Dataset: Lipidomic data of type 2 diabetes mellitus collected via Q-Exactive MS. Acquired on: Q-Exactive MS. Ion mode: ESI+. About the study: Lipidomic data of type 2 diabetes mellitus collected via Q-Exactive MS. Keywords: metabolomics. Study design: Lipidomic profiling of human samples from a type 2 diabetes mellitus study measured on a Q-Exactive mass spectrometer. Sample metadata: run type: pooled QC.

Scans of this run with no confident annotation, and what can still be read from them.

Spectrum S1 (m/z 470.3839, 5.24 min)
57.0706 23 C4H9+
71.0862 48 C5H11+
85.1019 32 C6H13+
89.0601 50
92.0184 9
92.0236 11
95.0860 10 C7H11+
121.0650 94 C8H9O+
129.0546 9 C6H9O3+
133.0859 27
165.0914 44 C10H13O2+
271.1539 100 C14H23O5+ loss of C13H29N
397.2942 75
470.3834 41 C27H52NO5+ (precursor)
Assignment: Likely formula C27H48O5 ([M+NH4]+, ion C27H52NO5+). A better scan would help confirm this. Estimated probability 0.91.

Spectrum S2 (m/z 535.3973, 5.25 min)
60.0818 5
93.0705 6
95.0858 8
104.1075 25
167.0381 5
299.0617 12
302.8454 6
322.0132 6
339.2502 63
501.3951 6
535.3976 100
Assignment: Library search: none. Formula: undetermined. Low-mass fragments fit 104.1075 C5H14NO+, 95.0858 C7H11+, 93.0705 C7H9+. Possible markers: 104.1075 (choline).

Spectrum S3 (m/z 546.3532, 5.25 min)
71.0862 3
86.0970 20 C5H12N+
104.1073 100 C5H14NO+
146.9816 23 C2H5NaO4P+
195.0358 4
341.3044 10
487.2791 51
488.2808 5
546.3527 59 C26H54NNaO7P+ (precursor)
Assignment: Likely formula C26H54NO7P ([M+Na]+, ion C26H54NNaO7P+). Estimated probability 0.98.

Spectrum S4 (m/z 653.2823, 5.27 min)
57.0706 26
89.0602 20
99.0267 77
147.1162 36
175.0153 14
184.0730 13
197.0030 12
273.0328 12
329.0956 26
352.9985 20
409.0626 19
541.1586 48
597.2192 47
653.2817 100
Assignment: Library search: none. Formula: undetermined. Low-mass fragments fit 89.0602 C4H9O2+, 57.0706 C4H9+. Possible markers: 89.0602 (polyethylene glycol unit).

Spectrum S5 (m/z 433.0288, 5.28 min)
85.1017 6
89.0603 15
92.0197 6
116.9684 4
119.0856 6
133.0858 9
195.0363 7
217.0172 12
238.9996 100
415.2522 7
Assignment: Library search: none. Candidate ion formulas, none certain: C16H18ClN2O6S2+ (66% of fragment height). Low-mass fragments fit 133.0858 C6H13O3+, 119.0856 C9H11+, 89.0603 C4H9O2+, 85.1017 C6H13+. Possible markers: 89.0603 (polyethylene glycol unit).

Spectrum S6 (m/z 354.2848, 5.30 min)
59.0500 21 C3H7O+
70.0658 34
83.0861 3
87.0446 13 C4H7O2+
92.0199 4
101.0964 3
103.0757 100 C5H11O2+
116.0708 52
119.0705 5 C5H11O3+
175.1325 7 C9H19O3+ loss of C8H21NO3
Assignment: Ion formula probably C17H40NO6+. Estimated probability 0.85.

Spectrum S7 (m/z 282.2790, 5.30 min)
57.0706 16 C4H9+
69.0705 39 C5H9+
71.0862 20 C5H11+
81.0704 16 C6H9+
83.0862 36 C6H11+ loss of C12H25NO
89.0602 65
95.0857 18 C7H11+ loss of C11H25NO
97.1016 37 C7H13+ loss of C11H23NO
109.1013 14 C8H13+ loss of C10H23NO
133.0859 31
135.1169 22 C10H15+ loss of C8H21NO
247.2411 17
265.2519 18
282.2787 100 C18H36NO+ (precursor)
Assignment: Ion formula C18H36NO+; adduct and structure open. Likely class: Fatty Acyls. Estimated probability 1.00.

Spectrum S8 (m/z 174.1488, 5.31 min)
58.0659 11 C3H8N+ loss of C6H12O2
88.0220 38
92.0216 12
98.0968 100 C6H12N+ loss of C3H8O2
114.9524 6
130.0322 26
156.1381 99 C9H18NO+ loss of H2O
157.1414 3
Assignment: Ion formula C9H20NO2+; adduct and structure open. Estimated probability 1.00.
Possible structures for C9H21NO3 [M+H-H2O]+ (probability): Triisopropanolamine, CC(O)CN(CC(C)O)CC(C)O: 30% | not listed: 70%

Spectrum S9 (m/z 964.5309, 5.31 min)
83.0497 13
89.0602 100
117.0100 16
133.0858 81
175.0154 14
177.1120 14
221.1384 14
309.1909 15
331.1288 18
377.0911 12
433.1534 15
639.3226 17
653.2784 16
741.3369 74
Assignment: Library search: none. Formula: undetermined. Low-mass fragments fit 89.0602 C4H9O2+, 83.0497 C5H7O+. Possible markers: 89.0602 (polyethylene glycol unit).

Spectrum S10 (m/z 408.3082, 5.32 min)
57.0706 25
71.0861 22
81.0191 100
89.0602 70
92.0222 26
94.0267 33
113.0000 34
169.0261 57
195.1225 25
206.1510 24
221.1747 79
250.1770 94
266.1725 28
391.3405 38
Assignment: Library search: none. Formula: undetermined. Low-mass fragments fit 89.0602 C4H9O2+, 71.0861 C5H11+. Possible markers: 89.0602 (polyethylene glycol unit).

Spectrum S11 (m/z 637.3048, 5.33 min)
57.0706 7 C4H9+
83.0497 17 C5H7O+
92.0208 2
147.1166 13 C11H15+
151.0160 2 C4H8O4P+
184.0729 2
215.1434 3 C15H19O+
271.2054 2
337.0217 5
393.0865 3 C15H23O8P2+
449.1482 26
525.1761 3
581.2432 21 C29H43O8P2+ loss of C4H8
637.3047 100 C33H51O8P2+ (precursor)
Assignment: Likely formula C33H50O8P2 ([M+H]+, ion C33H51O8P2+). Estimated probability 0.74.
Possible structures for C33H50O8P2 [M+H]+ (probability): CC(C)(C)c1ccc(OP2(=O)OCC3(CO2)COP(=O)(Oc2ccc(C(C)(C)C)cc2C(C)(C)C)OC3)c(C(C)(C)C)c1: 43% | not listed: 57%

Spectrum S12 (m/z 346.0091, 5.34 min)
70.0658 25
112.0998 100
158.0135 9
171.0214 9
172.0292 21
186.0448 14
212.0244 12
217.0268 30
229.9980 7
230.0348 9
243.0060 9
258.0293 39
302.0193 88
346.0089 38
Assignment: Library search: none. Formula: undetermined. Neutral losses: CO2 to 302.0193. Low-mass fragments fit 70.0658 C4H8N+. Possible markers: 70.0658 (proline immonium).

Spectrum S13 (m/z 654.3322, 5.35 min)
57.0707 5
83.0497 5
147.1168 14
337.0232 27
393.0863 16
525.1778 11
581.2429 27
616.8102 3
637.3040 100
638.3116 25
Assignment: Ion formula probably C33H54NO8P2+.

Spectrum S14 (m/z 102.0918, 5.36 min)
53.0031 25
58.0659 17 C3H8N+ loss of C2H4O
59.0500 100 C3H7O+ loss of C2H5N
60.0452 21 C2H6NO+ loss of C3H6
60.0533 6
60.0815 6 C3H10N+ loss of C2H2O
61.0292 45
72.0813 6 C4H10N+ loss of CH2O
74.0971 44 C4H12N+ loss of CO
84.0813 4 C5H10N+ loss of H2O
84.0891 6
102.0918 20 C5H12NO+ (precursor)
Assignment: Ion formula probably C5H12NO+. Possibly formed in the source. Estimated probability 0.90.

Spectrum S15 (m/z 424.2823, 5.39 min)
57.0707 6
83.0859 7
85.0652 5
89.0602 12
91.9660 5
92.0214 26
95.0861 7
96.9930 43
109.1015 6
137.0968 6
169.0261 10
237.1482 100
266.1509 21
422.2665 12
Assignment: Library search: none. Formula: undetermined. Low-mass fragments fit 137.0968 C9H13O+, 109.1015 C8H13+, 95.0861 C7H11+, 89.0602 C4H9O2+, 83.0859 C6H11+.
